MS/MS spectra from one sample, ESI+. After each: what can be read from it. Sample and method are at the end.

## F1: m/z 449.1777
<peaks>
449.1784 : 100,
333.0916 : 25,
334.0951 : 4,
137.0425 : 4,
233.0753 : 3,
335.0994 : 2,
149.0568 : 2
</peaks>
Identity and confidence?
Ion formula probably C21H30NaO9+. A better scan would help confirm this. Elutes at 5.1 min.
Peak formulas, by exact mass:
- 449.1784 C21H30NaO9+ precursor
- 333.0916 C15H18NaO7+
- 233.0753 C11H14NaO4+
- 137.0425 C4H9O5+

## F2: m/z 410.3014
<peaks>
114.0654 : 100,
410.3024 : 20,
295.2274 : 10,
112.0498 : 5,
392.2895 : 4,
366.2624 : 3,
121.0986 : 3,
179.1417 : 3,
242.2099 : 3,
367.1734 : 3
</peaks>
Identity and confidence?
Ranked ion formulas (unconfirmed): C22H40N3O4+, score 0.59; C27H40NO2+, score 0.39. Top candidate: [M+H]+ of C22H39N3O4. If C22H40N3O4+: peaks explained: 392.2895 C22H38N3O3+, 114.0654 C4H8N3O+, 112.0498 C4H6N3O+. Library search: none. Elutes at 5.1 min.

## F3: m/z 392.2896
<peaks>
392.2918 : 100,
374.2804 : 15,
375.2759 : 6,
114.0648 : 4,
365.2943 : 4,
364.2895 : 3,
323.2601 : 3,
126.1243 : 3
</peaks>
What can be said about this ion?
Ion formula probably C22H38N3O3+. Elutes at 5.2 min.
Peak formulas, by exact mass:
- 374.2804 C22H36N3O2+ loss of H2O
- 364.2895 C21H38N3O2+ loss of CO
- 114.0648 C4H8N3O+

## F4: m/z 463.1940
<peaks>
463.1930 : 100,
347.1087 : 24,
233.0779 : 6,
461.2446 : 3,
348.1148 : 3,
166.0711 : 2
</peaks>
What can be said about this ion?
C22H32NaO9+; most likely C22H32O9 as [M+Na]+. No structure assigned. Elutes at 5.4 min.
Peak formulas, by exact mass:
- 463.1930 C22H32NaO9+ precursor
- 347.1087 C16H20NaO7+

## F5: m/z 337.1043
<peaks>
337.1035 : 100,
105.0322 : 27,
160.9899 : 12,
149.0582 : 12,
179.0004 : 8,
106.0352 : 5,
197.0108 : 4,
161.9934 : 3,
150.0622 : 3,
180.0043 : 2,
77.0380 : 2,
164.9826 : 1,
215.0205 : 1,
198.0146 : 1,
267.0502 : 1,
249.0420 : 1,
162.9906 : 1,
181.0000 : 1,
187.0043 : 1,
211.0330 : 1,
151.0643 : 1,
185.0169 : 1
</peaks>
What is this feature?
[M+Na]+ of C18H18O5, probably Diethylene glycol dibenzoate, O=C(OCCOCCOC(=O)c1ccccc1)c1ccccc1. Likely class: Benzene and substituted derivatives. Elutes at 6.0 min.
Possible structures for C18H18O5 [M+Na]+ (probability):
- Diethylene glycol dibenzoate, O=C(OCCOCCOC(=O)c1ccccc1)c1ccccc1 0.86
- none of these 0.14
Peak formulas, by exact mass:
- 337.1035 C18H18NaO5+ precursor
- 149.0582 C9H9O2+ (piece *CCOC(=O)c1ccccc1)
- 105.0322 C7H5O+ benzoyl
- 77.0380 C6H5+ phenyl

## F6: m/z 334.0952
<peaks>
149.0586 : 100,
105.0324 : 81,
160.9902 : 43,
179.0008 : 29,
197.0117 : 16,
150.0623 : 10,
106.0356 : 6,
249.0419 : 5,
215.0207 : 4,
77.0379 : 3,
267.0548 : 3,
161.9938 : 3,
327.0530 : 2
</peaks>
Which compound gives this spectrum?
Ranked ion formulas (unconfirmed): C15H17N3O4P+, score 0.11. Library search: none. Elutes at 6.1 min.

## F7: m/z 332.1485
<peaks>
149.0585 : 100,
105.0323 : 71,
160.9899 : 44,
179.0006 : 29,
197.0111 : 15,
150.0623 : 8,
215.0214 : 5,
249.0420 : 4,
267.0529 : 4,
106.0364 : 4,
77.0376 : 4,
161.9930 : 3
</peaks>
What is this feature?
[M+NH4]+ of C18H18O5, probably Diethylene glycol dibenzoate, O=C(OCCOCCOC(=O)c1ccccc1)c1ccccc1. Elutes at 6.1 min.
Possible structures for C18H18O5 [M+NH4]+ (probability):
- Diethylene glycol dibenzoate, O=C(OCCOCCOC(=O)c1ccccc1)c1ccccc1 0.85
- none of these 0.15
Peak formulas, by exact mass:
- 149.0585 C9H9O2+ (piece *CCOC(=O)c1ccccc1)
- 105.0323 C7H5O+ benzoyl

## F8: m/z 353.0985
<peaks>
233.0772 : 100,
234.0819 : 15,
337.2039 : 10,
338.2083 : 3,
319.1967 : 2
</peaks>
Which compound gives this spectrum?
C18H18NaO6+; most likely C18H18O6 as [M+Na]+. No structure assigned. Elutes at 6.2 min.
Possible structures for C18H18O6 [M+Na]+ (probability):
- 4-(2-hydroxybenzoyl)oxybutyl 2-hydroxybenzoate, O=C(OCCCCOC(=O)c1ccccc1O)c1ccccc1O (in silico) 0.07
- 3-(2-hydroxybenzoyl)oxybutyl 2-hydroxybenzoate, CC(CCOC(=O)c1ccccc1O)OC(=O)c1ccccc1O 0.05
- none of these 0.88

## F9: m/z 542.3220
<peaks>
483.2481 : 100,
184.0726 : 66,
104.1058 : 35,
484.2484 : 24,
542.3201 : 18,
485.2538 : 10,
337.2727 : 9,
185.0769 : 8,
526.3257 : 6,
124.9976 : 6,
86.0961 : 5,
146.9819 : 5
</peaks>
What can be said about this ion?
C26H50NNaO7P+; most likely C26H50NO7P as [M+Na]+. No structure assigned. Elutes at 6.3 min.
Peak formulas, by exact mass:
- 542.3201 C26H50NNaO7P+ precursor
- 483.2481 C23H41NaO7P+ loss of C3H9N
- 337.2727 C21H37O3+
- 104.1058 C5H14NO+
- 86.0961 C5H12N+

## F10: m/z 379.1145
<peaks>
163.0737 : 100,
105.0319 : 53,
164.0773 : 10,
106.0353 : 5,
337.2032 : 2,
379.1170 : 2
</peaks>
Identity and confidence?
C20H20NaO6+; most likely C20H20O6 as [M+Na]+. No structure assigned. Likely class: Benzene and substituted derivatives. Elutes at 6.7 min.
Possible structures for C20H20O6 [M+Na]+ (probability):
- CC(COC(=O)C(C)OC(=O)c1ccccc1)OC(=O)c1ccccc1 (in silico) 0.06
- CC(COC(=O)c1ccccc1)OC(=O)C(C)OC(=O)c1ccccc1 (in silico) 0.04
- none of these 0.90
Peak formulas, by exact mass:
- 163.0737 C10H11O2+

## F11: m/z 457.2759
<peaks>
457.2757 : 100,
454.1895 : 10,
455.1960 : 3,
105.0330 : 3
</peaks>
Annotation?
Ion formula probably C22H42NaO8+. A better scan would help confirm this. Elutes at 6.7 min.

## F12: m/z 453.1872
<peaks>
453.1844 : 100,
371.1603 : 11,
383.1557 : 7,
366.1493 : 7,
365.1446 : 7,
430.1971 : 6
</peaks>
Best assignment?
Ion formula probably C24H30NaO7+. A better scan would help confirm this. Elutes at 6.7 min.

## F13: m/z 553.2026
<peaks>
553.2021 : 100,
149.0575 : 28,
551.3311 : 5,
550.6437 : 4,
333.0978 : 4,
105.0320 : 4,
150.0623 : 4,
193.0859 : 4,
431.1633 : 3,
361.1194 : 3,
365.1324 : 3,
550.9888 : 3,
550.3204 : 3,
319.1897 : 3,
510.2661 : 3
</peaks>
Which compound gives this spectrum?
C28H34NaO10+; most likely C28H34O10 as [M+Na]+. No structure assigned. Elutes at 6.7 min.
Possible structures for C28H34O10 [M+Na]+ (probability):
- bis[2-(2-benzoyloxyethoxy)ethyl] hexanedioate, O=C(CCCCC(=O)OCCOCCOC(=O)c1ccccc1)OCCOCCOC(=O)c1ccccc1 0.30
- none of these 0.70
Peak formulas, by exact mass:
- 553.2021 C28H34NaO10+ precursor
- 361.1194 C17H22NaO7+
- 319.1897 C19H27O4+
- 193.0859 C11H13O3+
- 105.0320 C7H5O+

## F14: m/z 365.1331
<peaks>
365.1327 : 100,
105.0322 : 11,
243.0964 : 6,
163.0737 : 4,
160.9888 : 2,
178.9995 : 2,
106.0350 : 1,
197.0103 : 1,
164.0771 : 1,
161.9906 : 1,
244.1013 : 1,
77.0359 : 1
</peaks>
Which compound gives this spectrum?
Tentatively Di(propylene glycol) dibenzoate, CC(COCC(C)OC(=O)c1ccccc1)OC(=O)c1ccccc1 (C20H22O5, [M+Na]+). Likely class: Benzene and substituted derivatives. Elutes at 6.8 min.
Possible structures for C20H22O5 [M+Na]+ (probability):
- Di(propylene glycol) dibenzoate, CC(COCC(C)OC(=O)c1ccccc1)OC(=O)c1ccccc1 0.54
- 2-(2-benzoyloxypropoxy)propyl benzoate, CC(COC(=O)c1ccccc1)OCC(C)OC(=O)c1ccccc1 0.16
- 2-(1-benzoyloxypropan-2-yloxy)propyl benzoate, CC(COC(=O)c1ccccc1)OC(C)COC(=O)c1ccccc1 0.07
- none of these 0.23
Peak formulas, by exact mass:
- 365.1327 C20H22NaO5+ precursor
- 163.0737 C10H11O2+
- 105.0322 C7H5O+

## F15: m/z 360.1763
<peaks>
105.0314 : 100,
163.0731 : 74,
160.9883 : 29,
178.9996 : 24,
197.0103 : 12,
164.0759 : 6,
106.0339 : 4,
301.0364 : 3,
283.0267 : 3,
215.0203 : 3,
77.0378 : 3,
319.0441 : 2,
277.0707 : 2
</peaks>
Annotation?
Tentatively Di(propylene glycol) dibenzoate, CC(COCC(C)OC(=O)c1ccccc1)OC(=O)c1ccccc1 (C20H22O5, [M+NH4]+). Likely class: Benzene and substituted derivatives. Elutes at 6.8 min.
Possible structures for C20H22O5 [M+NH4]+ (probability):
- Di(propylene glycol) dibenzoate, CC(COCC(C)OC(=O)c1ccccc1)OC(=O)c1ccccc1 0.60
- 2-(2-benzoyloxypropoxy)propyl benzoate, CC(COC(=O)c1ccccc1)OCC(C)OC(=O)c1ccccc1 0.14
- 2-(1-benzoyloxypropan-2-yloxy)propyl benzoate, CC(COC(=O)c1ccccc1)OC(C)COC(=O)c1ccccc1 0.06
- 3-(3-benzoyloxypropoxy)propyl benzoate, O=C(OCCCOCCCOC(=O)c1ccccc1)c1ccccc1 0.04
- none of these 0.16
Peak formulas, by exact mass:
- 163.0731 C10H11O2+
- 105.0314 C7H5O+

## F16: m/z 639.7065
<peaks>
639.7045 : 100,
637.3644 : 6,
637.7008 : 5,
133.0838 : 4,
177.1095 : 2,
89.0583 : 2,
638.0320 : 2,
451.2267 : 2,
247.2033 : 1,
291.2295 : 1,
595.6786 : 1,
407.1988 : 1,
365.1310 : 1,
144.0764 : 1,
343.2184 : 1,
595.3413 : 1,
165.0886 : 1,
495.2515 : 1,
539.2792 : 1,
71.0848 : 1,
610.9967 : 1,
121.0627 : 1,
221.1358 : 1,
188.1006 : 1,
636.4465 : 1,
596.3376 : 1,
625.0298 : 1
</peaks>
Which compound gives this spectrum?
Fragments with one fitting formula: 89.0583 C4H9O2+, 71.0848 C5H11+. Often a marker: 89.0583 (polyethylene glycol unit); isomers are possible. No confident formula. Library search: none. Elutes at 6.9 min.

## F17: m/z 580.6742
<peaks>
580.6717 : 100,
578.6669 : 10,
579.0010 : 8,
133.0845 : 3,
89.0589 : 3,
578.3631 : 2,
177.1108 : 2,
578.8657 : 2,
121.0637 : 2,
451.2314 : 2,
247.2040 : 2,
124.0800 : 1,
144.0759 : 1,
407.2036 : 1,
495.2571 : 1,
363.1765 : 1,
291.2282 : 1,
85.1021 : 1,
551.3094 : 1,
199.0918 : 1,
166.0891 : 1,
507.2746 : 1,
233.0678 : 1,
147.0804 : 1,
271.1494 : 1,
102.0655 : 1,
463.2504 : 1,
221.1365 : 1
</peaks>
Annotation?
Fragments with one fitting formula: 89.0589 C4H9O2+, 85.1021 C6H13+. Often a marker: 89.0589 (polyethylene glycol unit); isomers are possible. No confident formula. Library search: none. Elutes at 6.9 min.

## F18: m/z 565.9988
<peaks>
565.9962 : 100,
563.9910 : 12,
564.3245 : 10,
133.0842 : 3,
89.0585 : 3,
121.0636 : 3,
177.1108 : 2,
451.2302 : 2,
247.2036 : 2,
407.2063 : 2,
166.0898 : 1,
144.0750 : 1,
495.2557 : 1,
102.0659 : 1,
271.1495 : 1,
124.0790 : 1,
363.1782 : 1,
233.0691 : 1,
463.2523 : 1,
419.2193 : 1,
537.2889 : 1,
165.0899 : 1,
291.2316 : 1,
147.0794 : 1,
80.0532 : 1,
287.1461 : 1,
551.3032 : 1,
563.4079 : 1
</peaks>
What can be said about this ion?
Fragments with one fitting formula: 89.0585 C4H9O2+. Often a marker: 89.0585 (polyethylene glycol unit); isomers are possible. No confident formula. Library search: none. Elutes at 6.9 min.

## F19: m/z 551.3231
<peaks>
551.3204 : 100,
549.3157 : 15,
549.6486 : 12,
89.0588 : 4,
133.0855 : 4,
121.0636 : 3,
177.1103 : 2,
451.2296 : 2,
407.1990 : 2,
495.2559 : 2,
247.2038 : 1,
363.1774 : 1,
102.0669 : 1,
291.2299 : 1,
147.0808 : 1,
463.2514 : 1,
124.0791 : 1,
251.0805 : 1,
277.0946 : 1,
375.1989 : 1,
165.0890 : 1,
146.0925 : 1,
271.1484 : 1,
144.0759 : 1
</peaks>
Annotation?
Neutral losses: C4H8 to 495.2559. Fragments with one fitting formula: 89.0588 C4H9O2+. Often a marker: 89.0588 (polyethylene glycol unit); isomers are possible. No confident formula. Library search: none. Elutes at 6.9 min.

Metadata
Organism or sample type: Homo sapiens
MS platform: maXis
Study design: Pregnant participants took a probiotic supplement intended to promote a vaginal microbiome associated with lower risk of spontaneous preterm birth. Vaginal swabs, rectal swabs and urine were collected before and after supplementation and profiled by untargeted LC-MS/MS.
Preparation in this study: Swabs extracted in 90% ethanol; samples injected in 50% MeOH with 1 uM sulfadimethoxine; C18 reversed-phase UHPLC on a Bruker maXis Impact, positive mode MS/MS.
Material: vaginal swab
Clinical group: pregnant
Method: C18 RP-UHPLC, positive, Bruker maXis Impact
Treatment: before probiotic supplement
Data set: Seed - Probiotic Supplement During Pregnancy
